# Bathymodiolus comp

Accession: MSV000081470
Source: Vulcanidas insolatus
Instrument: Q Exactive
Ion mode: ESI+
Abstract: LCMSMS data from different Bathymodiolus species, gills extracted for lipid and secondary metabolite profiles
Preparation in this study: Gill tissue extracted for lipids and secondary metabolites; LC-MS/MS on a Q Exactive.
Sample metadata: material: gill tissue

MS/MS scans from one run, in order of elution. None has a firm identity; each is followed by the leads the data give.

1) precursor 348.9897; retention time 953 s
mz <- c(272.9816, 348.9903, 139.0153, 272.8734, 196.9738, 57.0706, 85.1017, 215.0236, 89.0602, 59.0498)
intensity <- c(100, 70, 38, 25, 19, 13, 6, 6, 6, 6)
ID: Composition C9H18Cl3NaO4P+; not identified further.

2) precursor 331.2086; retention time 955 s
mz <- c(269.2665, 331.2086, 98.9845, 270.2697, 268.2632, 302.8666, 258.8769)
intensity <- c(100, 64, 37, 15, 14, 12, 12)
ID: Composition C15H32NaO6+; not identified further. This ion alone may not settle the call. Much of the strong signal is not assigned to this ion.

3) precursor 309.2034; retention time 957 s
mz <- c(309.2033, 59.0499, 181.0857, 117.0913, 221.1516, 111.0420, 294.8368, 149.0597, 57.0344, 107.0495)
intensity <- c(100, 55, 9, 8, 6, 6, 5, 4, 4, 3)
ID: [M+Na]+ of C16H30O4; best candidate, uncertain: 2,2,4-Trimethyl-1,3-pentadienol diisobutyrate, CC(C)C(=O)OCC(C)(C)C(OC(=O)C(C)C)C(C)C. Confidence 0.52.
Structure candidates for C16H30O4 [M+Na]+, most likely first: 2,2,4-Trimethyl-1,3-pentadienol diisobutyrate, CC(C)C(=O)OCC(C)(C)C(OC(=O)C(C)C)C(C)C: 52%; other: 48%
Peak assignments: m/z 309.2033 precursor; m/z 221.1516 C12H22NaO2+ (loss of C4H8O2); m/z 117.0913 C6H13O2+ (loss of C10H17NaO2); m/z 111.0420 C4H8NaO2+ (loss of C12H22O2); m/z 107.0495 C7H7O+; m/z 59.0499 C3H7O+; m/z 57.0344 C3H5O+

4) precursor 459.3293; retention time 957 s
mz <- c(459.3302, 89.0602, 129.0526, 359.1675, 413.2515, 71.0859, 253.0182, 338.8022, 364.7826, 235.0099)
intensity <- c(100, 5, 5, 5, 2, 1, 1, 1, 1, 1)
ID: Ion formula probably C23H48NaO7+. This scan alone may not settle the call.

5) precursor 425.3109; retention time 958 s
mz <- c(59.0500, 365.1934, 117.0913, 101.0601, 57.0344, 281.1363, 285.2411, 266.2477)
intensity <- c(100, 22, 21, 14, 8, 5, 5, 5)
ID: [M+H]+ of C21H44O8, probably PPG (7), CC(O)COC(C)COC(C)COC(C)COC(C)COC(C)COC(C)CO. Confidence 0.70.
Structure candidates for C21H44O8 [M+H]+, most likely first: PPG (7), CC(O)COC(C)COC(C)COC(C)COC(C)COC(C)COC(C)CO: 70%; other: 30%
Peak assignments: m/z 117.0913 C6H13O2+; m/z 101.0601 C5H9O2+; m/z 59.0500 C3H7O+; m/z 57.0344 C3H5O+

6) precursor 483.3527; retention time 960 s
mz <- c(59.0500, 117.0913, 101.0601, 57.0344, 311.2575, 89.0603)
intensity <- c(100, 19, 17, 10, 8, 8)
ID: [M+H]+ of C24H50O9; best candidate, uncertain: PPG (8), CC(O)COC(C)COC(C)COC(C)COC(C)COC(C)COC(C)COC(C)CO. Likely class: Organooxygen compounds. Confidence 0.58.
Structure candidates for C24H50O9 [M+H]+, most likely first: PPG (8), CC(O)COC(C)COC(C)COC(C)COC(C)COC(C)COC(C)COC(C)CO: 58%; other: 42%
Peak assignments: m/z 117.0913 C6H13O2+; m/z 101.0601 C5H9O2+; m/z 89.0603 C4H9O2+; m/z 59.0500 C3H7O+; m/z 57.0344 C3H5O+

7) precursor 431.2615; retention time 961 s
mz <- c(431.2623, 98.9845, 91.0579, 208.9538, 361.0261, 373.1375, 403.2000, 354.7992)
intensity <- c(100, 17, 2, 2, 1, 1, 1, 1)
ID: Ion formula probably C20H40NaO8+. This ion alone may not settle the call. Confidence 0.90.

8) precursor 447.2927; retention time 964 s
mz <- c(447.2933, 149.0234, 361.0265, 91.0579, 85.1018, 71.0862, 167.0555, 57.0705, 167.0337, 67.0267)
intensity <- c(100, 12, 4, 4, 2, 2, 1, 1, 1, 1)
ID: Ion formula probably C21H44NaO8+. This ion alone may not settle the call.

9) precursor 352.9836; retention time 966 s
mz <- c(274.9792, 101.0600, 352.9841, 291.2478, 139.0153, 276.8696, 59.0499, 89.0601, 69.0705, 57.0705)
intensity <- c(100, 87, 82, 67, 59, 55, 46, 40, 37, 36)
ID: Small ions: 101.0600 C5H9O2+, 89.0601 C4H9O2+, 69.0705 C5H9+, 57.0705 C4H9+. Possible markers: 89.0601 (polyethylene glycol unit).

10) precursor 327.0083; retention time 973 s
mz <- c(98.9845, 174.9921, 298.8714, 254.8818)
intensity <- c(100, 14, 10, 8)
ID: Ion formula probably C9H19Cl3O4P+. Confidence 0.66.
Structure candidates for C9H18Cl3O4P [M+H]+, most likely first: Tris(1-chloro-2-propyl)phosphate, CC(CCl)OP(=O)(OC(C)CCl)OC(C)CCl: 22%; other: 78%

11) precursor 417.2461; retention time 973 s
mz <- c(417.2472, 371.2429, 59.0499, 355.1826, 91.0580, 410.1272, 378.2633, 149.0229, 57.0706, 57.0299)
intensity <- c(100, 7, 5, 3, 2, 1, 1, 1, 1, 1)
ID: Losses from the precursor: CH2O2 to 371.2429. Small ions: 57.0706 C4H9+.

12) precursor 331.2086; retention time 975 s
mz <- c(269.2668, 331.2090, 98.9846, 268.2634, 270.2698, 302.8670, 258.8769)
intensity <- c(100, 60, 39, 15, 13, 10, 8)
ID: Composition C15H32NaO6+; not identified further. This ion alone may not settle the call. Much of the strong signal is not assigned to this ion.

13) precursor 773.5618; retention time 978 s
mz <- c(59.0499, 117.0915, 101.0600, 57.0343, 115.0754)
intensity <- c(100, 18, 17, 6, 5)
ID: [M+H]+ of C39H80O14, probably CC(O)COC(C)COC(C)COC(C)COC(C)COC(C)COC(C)COC(C)COC(C)COC(C)COC(C)COC(C)COC(C)CO. Confidence 0.77.
Structure candidates for C39H80O14 [M+H]+, most likely first: CC(O)COC(C)COC(C)COC(C)COC(C)COC(C)COC(C)COC(C)COC(C)COC(C)COC(C)COC(C)COC(C)CO: 77%; other: 23%
Peak assignments: m/z 117.0915 C6H13O2+; m/z 115.0754 C6H11O2+; m/z 101.0600 C5H9O2+; m/z 59.0499 C3H7O+; m/z 57.0343 C3H5O+

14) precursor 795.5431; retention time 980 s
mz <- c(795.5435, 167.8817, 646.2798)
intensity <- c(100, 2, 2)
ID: Ion formula probably C39H80NaO14+. This ion alone may not settle the call.

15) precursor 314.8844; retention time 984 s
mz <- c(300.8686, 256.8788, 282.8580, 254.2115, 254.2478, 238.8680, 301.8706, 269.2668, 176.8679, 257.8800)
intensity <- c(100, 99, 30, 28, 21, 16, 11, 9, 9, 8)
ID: Reads as inorganic or metal-containing ion. Confidence 0.80.

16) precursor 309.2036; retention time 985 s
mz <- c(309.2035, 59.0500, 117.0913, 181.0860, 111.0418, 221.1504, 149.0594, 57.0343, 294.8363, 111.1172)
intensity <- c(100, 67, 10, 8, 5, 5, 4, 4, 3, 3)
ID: [M+Na]+ of C16H30O4; best candidate, uncertain: 2,2,4-Trimethyl-1,3-pentadienol diisobutyrate, CC(C)C(=O)OCC(C)(C)C(OC(=O)C(C)C)C(C)C. Confidence 0.52.
Structure candidates for C16H30O4 [M+Na]+, most likely first: 2,2,4-Trimethyl-1,3-pentadienol diisobutyrate, CC(C)C(=O)OCC(C)(C)C(OC(=O)C(C)C)C(C)C: 52%; other: 48%
Peak assignments: m/z 309.2035 precursor; m/z 117.0913 C6H13O2+ (loss of C10H17NaO2); m/z 111.1172 C8H15+ (loss of C8H15NaO4); m/z 111.0418 C4H8NaO2+ (loss of C12H22O2); m/z 59.0500 C3H7O+; m/z 57.0343 C3H5O+

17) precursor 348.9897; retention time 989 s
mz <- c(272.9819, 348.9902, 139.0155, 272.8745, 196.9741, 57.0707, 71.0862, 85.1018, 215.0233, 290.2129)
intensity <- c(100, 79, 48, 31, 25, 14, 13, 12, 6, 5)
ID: Composition C9H18Cl3NaO4P+; not identified further.

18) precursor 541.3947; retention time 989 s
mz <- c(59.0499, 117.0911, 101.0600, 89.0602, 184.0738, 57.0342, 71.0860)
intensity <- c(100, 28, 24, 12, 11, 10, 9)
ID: [M+H]+ of C27H56O10; best candidate, uncertain: PPG (9), CC(O)COC(C)COC(C)COC(C)COC(C)COC(C)COC(C)COC(C)COC(C)CO. Confidence 0.69.
Structure candidates for C27H56O10 [M+H]+, most likely first: PPG (9), CC(O)COC(C)COC(C)COC(C)COC(C)COC(C)COC(C)COC(C)COC(C)CO: 69%; other: 31%
Peak assignments: m/z 184.0738 C9H12O4+•; m/z 117.0911 C6H13O2+; m/z 101.0600 C5H9O2+; m/z 89.0602 C4H9O2+; m/z 71.0860 C5H11+; m/z 59.0499 C3H7O+; m/z 57.0342 C3H5O+

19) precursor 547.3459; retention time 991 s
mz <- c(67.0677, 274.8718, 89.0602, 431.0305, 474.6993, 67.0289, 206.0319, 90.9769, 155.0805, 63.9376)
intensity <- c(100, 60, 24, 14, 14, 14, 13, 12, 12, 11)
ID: Ion formula probably C26H52NaO10+. This ion alone may not settle the call.

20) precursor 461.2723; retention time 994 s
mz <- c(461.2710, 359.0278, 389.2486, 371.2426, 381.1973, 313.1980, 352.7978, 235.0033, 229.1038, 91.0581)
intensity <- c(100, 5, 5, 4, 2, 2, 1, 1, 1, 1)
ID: Reads as siloxane background ion. This scan alone may not settle the call. Confidence 0.93.

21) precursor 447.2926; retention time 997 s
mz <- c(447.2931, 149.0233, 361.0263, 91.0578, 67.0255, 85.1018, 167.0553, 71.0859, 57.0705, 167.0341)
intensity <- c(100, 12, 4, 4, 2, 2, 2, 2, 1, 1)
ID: Composition C21H44NaO8+; not identified further. This ion alone may not settle the call.

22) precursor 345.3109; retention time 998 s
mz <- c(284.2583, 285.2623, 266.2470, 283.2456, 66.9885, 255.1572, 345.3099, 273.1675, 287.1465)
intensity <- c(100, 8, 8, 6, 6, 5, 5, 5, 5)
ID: Ion formula probably C19H41N2O3+. This scan alone may not settle the call.

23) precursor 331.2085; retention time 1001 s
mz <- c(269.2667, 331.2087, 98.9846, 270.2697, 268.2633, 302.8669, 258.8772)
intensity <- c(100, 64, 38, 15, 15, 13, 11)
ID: Composition C15H32NaO6+; not identified further. This ion alone may not settle the call. Much of the strong signal is not assigned to this ion.

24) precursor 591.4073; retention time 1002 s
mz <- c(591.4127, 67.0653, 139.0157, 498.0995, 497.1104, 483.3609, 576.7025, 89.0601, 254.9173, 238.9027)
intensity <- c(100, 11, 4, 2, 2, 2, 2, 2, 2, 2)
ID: Ion formula probably C29H60NaO10+. This ion alone may not settle the call.

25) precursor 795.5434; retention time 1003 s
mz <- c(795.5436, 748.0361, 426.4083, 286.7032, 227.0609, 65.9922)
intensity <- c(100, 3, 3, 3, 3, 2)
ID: Ion formula probably C39H80NaO14+. This ion alone may not settle the call.

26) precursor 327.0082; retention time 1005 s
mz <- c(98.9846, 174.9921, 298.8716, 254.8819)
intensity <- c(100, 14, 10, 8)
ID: Ion formula probably C9H19Cl3O4P+. Confidence 0.66.
Structure candidates for C9H18Cl3O4P [M+H]+, most likely first: Tris(1-chloro-2-propyl)phosphate, CC(CCl)OP(=O)(OC(C)CCl)OC(C)CCl: 22%; other: 78%

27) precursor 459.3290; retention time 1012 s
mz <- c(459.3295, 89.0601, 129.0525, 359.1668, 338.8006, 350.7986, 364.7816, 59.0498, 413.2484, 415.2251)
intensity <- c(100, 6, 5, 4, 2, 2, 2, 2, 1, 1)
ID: Ion formula probably C23H48NaO7+.

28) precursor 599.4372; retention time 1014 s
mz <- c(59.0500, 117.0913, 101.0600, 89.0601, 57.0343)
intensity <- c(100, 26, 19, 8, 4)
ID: [M+H]+ of C30H62O11; a weak lead is CC(O)COC(C)COC(C)COC(C)COC(C)COCC(C)OCC(C)OCC(C)OCC(C)OCC(C)O or something close to it. Confidence 0.52.
Structure candidates for C30H62O11 [M+H]+, most likely first: PPG (10), CC(O)COC(C)COC(C)COC(C)COC(C)COC(C)COC(C)COC(C)COC(C)COC(C)CO: 30%; CC(O)COC(C)COC(C)COC(C)COC(C)COCC(C)OCC(C)OCC(C)OCC(C)OCC(C)O: 13%; other: 57%
Peak assignments: m/z 117.0913 C6H13O2+; m/z 101.0600 C5H9O2+; m/z 89.0601 C4H9O2+; m/z 59.0500 C3H7O+; m/z 57.0343 C3H5O+

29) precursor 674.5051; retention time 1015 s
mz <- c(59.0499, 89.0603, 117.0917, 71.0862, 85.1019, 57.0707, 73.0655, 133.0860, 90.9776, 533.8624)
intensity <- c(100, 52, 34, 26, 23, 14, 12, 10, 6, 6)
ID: Ion C33H72NO12+, likely [M+NH4]+ of C33H68O12; structure open. Likely class: Organooxygen compounds. Confidence 0.77.
Peak assignments: m/z 133.0860 C6H13O3+; m/z 117.0917 C6H13O2+; m/z 89.0603 C4H9O2+; m/z 85.1019 C6H13+; m/z 73.0655 C4H9O+; m/z 71.0862 C5H11+; m/z 59.0499 C3H7O+; m/z 57.0707 C4H9+

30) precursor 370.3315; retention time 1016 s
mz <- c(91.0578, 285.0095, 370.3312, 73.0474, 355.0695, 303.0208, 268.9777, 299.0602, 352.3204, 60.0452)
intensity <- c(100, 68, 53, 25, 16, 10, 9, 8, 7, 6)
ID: Ion formula probably C22H44NO3+. Much of the strong signal is not assigned to this ion.
